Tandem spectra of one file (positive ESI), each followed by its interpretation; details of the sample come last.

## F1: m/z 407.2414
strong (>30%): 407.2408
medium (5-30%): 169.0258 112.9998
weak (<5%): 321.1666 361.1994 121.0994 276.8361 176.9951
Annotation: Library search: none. Tentative formulas, best first: C21H36NaO6+ (91% of fragment height). Mass differences fit C2H6O to 361.1994. Eluted at 4.9 min.

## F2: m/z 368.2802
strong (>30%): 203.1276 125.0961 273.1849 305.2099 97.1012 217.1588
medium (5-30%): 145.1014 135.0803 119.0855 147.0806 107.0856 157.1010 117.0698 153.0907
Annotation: Best ion formula, uncertain: C21H38NO4+. The call may need more than this one scan. Eluted at 4.9 min.
Annotated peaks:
- 97.1012 = C7H13+
- 107.0856 = C8H11+
- 117.0698 = C9H9+
- 119.0855 = C9H11+
- 125.0961 = C8H13O+
- 135.0803 = C9H11O+
- 145.1014 = C11H13+
- 147.0806 = C10H11O+
- 153.0907 = C9H13O2+
- 157.1010 = C12H13+
- 203.1276 = C10H19O4+
- 273.1849 = C18H25O2+
- 305.2099 = C19H29O3+

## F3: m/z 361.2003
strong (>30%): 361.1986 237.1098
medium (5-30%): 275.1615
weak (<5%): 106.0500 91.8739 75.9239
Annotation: Best ion formula, uncertain: C19H30NaO5+. Eluted at 4.9 min.
Annotated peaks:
- 237.1098 = C11H18NaO4+
- 275.1615 = C15H24NaO3+
- 361.1986 = precursor

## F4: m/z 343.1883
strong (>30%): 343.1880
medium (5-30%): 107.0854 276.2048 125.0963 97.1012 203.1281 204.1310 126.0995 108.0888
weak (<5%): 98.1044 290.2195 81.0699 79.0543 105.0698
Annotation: Best ion formula, uncertain: C19H28NaO4+. Eluted at 5.1 min.
Annotated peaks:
- 79.0543 = C6H7+
- 81.0699 = C6H9+
- 97.1012 = C7H13+
- 105.0698 = C8H9+
- 107.0854 = C8H11+
- 125.0963 = C8H13O+
- 203.1281 = C10H19O4+
- 343.1880 = precursor

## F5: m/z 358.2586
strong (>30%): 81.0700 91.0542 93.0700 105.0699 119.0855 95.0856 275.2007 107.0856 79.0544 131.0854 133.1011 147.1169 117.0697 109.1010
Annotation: Ion C19H36NO5+, likely [M+NH4]+ of C19H32O5; structure open. Eluted at 5.2 min.
Annotated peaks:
- 79.0544 = C6H7+
- 81.0700 = C6H9+
- 91.0542 = C7H7+
- 93.0700 = C7H9+
- 95.0856 = C7H11+
- 105.0699 = C8H9+
- 107.0856 = C8H11+
- 109.1010 = C8H13+
- 117.0697 = C9H9+
- 119.0855 = C9H11+
- 131.0854 = C10H11+
- 133.1011 = C10H13+
- 147.1169 = C11H15+
- 275.2007 = C18H27O2+

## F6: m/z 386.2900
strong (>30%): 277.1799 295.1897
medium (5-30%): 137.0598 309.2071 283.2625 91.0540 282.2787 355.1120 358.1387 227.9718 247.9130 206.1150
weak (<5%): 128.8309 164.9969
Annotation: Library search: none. Tentative formulas, best first: C21H40NO5+ (40% of fragment height). By mass alone: 91.0540 C7H7+. Eluted at 5.3 min.

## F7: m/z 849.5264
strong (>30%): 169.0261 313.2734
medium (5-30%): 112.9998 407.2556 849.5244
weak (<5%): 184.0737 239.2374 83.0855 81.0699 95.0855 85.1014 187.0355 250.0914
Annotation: Best ion formula, uncertain: C40H83O14P2+. Eluted at 5.3 min.
Annotated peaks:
- 112.9998 = CH6O4P+
- 169.0261 = C4H10O5P+
- 313.2734 = C19H37O3+
- 407.2556 = C20H40O6P+
- 849.5244 = precursor
Chance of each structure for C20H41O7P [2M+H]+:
- CCCCCCCCCCCCCCCC(=O)OCC(O)COP(=O)(O)OC 30%
- not listed 70%

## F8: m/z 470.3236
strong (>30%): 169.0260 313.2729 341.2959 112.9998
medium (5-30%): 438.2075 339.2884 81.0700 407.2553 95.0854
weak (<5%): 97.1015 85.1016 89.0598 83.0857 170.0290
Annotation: Ion C22H49NO7P+, likely [M+NH4]+ of C22H45O7P; structure open. Likely class: Glycerophospholipids. Eluted at 5.4 min.
Annotated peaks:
- 81.0700 = C6H9+
- 85.1016 = C6H13+
- 95.0854 = C7H11+
- 97.1015 = C7H13+
- 112.9998 = CH6O4P+
- 169.0260 = C4H10O5P+
- 313.2729 = C19H37O3+
- 339.2884 = C21H39O3+
- 407.2553 = C20H40O6P+
Chance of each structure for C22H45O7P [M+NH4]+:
- CCCCCCCCCCCCCCCC(=O)OCC(O)COP(=O)(OC)OCC (in silico) 15%
- CCCCCCCCCCCCCCCCCC(=O)OCC(O)COP(=O)(O)OC 6%
- not listed 79%

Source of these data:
Organism or sample type: Cucumis melo
Mass spectrometer: Q Exactive
This injection: material: stem 5; treatment: uninoculated control
Study: bacterized plants
Keywords: Bacterized plants
Repository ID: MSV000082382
